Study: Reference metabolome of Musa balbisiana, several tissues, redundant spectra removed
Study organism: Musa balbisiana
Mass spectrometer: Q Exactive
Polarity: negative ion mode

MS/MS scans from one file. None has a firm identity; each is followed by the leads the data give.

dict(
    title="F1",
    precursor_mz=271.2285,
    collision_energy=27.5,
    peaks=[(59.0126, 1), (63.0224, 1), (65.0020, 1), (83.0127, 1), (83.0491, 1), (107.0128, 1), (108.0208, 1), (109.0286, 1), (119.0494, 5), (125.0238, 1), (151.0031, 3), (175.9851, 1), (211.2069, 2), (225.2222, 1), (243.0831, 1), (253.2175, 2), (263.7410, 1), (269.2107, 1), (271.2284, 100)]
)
Neutral losses: H2O to 253.2175, C2H4O2 to 211.2069. Formula: undetermined. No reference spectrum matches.

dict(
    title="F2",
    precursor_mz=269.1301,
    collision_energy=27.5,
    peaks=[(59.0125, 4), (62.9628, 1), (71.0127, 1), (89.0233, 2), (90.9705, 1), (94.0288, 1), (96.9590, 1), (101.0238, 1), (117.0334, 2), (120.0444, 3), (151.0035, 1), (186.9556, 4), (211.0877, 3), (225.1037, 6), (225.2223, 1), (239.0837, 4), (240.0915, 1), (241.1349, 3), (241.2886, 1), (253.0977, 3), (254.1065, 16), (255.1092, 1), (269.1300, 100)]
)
Neutral losses: CO to 241.1349. Candidate ion formulas, none certain: C16H17N2O2-, score 0.74. Top candidate: [M-H]- of C16H18N2O2. If C16H17N2O2-: fragments: 241.1349 C15H17N2O-, 239.0837 C14H11N2O2-, 225.1037 C14H13N2O-, 211.0877 C13H11N2O-. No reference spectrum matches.

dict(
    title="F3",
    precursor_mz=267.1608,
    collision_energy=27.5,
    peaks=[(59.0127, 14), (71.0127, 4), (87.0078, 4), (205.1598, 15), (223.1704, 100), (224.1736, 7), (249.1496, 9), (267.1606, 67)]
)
Neutral losses: CO2 to 223.1704. Candidate ion formulas, none certain: C15H23O4-, score 0.92. Top candidate: [M-H]- of C15H24O4. If C15H23O4-: peaks explained: 249.1496 C15H21O3-, 223.1704 C14H23O2-, 205.1598 C14H21O-. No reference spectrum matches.

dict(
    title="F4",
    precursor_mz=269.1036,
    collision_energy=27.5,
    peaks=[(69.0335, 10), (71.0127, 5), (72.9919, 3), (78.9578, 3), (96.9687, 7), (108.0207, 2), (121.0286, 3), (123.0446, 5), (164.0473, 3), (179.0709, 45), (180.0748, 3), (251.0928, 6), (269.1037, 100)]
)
Tentative composition C13H17O6-. (p = 0.61).
Assigned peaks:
- 123.0446 C7H7O2-
- 179.0709 C10H11O3- (loss of C3H6O3)
- 251.0928 C13H15O5- (loss of H2O)
- 269.1037 precursor

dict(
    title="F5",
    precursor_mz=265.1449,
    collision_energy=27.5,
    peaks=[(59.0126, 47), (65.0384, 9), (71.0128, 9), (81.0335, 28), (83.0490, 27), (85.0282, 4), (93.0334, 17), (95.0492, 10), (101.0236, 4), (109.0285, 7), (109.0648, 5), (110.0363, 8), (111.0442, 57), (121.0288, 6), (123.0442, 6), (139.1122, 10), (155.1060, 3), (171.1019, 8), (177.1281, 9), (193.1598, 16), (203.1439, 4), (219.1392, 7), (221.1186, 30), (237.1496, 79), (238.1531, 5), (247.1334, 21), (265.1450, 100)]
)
Neutral losses: CO to 237.1496. Formula: undetermined. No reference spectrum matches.

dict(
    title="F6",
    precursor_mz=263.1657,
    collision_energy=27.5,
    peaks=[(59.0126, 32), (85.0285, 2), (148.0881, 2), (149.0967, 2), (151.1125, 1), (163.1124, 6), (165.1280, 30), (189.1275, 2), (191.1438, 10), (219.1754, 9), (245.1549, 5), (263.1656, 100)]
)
Neutral losses: H2O to 245.1549, CO2 to 219.1754. Formula: undetermined. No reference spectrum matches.

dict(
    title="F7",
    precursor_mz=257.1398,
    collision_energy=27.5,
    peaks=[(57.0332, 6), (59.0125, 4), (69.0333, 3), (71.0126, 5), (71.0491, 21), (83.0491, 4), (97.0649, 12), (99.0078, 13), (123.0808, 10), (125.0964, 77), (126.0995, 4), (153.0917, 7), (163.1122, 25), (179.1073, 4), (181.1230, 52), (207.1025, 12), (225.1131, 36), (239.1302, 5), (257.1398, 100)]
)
Tentative composition C13H21O5-. The call may need more than this one scan.

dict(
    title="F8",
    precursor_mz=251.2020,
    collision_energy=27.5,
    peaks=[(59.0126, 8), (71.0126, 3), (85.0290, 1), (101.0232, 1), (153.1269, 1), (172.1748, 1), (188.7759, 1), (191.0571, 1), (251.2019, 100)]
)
Likely formula C16H28O2 ([M-H]-, ion C16H27O2-).

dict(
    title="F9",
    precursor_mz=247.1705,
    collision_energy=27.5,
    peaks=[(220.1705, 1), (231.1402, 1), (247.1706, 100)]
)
Likely formula C16H24O2 ([M-H]-, ion C16H23O2-).

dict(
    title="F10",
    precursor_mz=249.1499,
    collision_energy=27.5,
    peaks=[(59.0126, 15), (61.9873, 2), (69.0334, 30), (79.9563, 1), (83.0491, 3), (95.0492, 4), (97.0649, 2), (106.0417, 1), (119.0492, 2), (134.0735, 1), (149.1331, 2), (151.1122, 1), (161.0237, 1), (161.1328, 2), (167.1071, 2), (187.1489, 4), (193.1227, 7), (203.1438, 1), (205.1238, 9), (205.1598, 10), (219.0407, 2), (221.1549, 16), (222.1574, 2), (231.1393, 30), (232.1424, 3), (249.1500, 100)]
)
Tentative composition C15H21O3-. The call may need more than this one scan. (p = 0.61).
Assigned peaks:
- 149.1331 C11H17-
- 187.1489 C14H19- (loss of CH2O3)
- 203.1438 C14H19O- (loss of CH2O2)
- 205.1238 C13H17O2- (loss of C2H4O)
- 205.1598 C14H21O- (loss of CO2)
- 221.1549 C14H21O2- (loss of CO)
- 231.1393 C15H19O2- (loss of H2O)
- 249.1500 precursor

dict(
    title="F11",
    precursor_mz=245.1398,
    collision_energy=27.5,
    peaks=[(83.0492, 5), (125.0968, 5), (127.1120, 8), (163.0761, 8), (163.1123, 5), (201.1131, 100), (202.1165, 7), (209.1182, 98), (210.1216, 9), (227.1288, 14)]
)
Neutral losses: H2O to 227.1288, 2 H2O to 209.1182. Candidate ion formulas, none certain: C12H21O5-, score 0.96. Top candidate: [M-H]- of C12H22O5. If C12H21O5-: peaks explained: 227.1288 C12H19O4-, 209.1182 C12H17O3-, 201.1131 C10H17O4-, 163.1123 C11H15O-, 163.0761 C10H11O2-, 125.0968 C8H13O-. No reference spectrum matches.

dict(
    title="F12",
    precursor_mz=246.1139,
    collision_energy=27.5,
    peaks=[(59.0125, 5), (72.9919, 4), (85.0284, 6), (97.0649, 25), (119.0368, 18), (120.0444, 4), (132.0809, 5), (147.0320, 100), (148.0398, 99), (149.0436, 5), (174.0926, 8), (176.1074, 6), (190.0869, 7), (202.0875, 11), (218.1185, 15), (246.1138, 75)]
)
Neutral losses: CO to 218.1185. Formula: undetermined. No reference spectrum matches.

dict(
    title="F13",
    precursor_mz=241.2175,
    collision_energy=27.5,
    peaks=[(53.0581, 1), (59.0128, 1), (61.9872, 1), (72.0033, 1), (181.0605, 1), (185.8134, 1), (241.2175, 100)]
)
Tentative composition C15H29O2-.

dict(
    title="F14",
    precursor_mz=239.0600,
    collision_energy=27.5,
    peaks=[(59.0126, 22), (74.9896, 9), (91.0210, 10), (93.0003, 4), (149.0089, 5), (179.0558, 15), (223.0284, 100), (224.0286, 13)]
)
Candidate ion formulas, none certain: C8H15O6S-, score 0.09. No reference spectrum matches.

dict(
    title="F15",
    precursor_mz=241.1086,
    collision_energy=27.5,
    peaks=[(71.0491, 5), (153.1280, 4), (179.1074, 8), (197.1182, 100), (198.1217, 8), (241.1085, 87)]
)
Tentative composition C12H17O5-. The call may need more than this one scan. (p = 0.57).
Assigned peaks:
- 153.1280 C10H17O- (loss of C2O4)
- 179.1074 C11H15O2- (loss of CH2O3)
- 197.1182 C11H17O3- (loss of CO2)
- 241.1085 precursor

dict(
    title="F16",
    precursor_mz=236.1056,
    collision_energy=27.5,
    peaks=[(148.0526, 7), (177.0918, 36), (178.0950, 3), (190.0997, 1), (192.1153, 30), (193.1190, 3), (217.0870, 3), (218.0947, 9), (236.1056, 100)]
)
Neutral losses: H2O to 218.0947, CO2 to 192.1153. Formula: undetermined. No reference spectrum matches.

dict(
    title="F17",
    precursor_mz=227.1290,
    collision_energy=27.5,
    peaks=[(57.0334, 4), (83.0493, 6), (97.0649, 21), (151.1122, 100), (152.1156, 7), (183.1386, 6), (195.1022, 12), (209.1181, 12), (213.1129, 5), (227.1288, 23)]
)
Tentative composition C12H19O4-. The call may need more than this one scan.

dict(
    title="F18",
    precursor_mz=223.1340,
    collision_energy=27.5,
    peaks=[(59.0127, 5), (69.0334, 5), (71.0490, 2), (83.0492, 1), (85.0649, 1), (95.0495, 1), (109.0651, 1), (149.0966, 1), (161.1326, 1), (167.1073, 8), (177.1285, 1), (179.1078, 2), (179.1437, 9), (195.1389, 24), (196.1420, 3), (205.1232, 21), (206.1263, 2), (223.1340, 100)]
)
Tentative composition C13H19O3-. The call may need more than this one scan. (p = 0.84).
Assigned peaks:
- 149.0966 C10H13O- (loss of C3H6O2)
- 167.1073 C10H15O2- (loss of C3H4O)
- 177.1285 C12H17O- (loss of CH2O2)
- 179.1078 C11H15O2- (loss of C2H4O)
- 179.1437 C12H19O- (loss of CO2)
- 195.1389 C12H19O2- (loss of CO)
- 205.1232 C13H17O2- (loss of H2O)
- 223.1340 precursor

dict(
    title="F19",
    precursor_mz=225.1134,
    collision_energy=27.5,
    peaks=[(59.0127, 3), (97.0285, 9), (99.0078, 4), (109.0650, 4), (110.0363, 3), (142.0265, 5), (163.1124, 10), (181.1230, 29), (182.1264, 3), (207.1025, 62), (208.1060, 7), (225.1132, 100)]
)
Tentative composition C12H17O4-. The call may need more than this one scan. (p = 0.76).
Assigned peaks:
- 163.1124 C11H15O- (loss of CH2O3)
- 181.1230 C11H17O2- (loss of CO2)
- 207.1025 C12H15O3- (loss of H2O)
- 225.1132 precursor
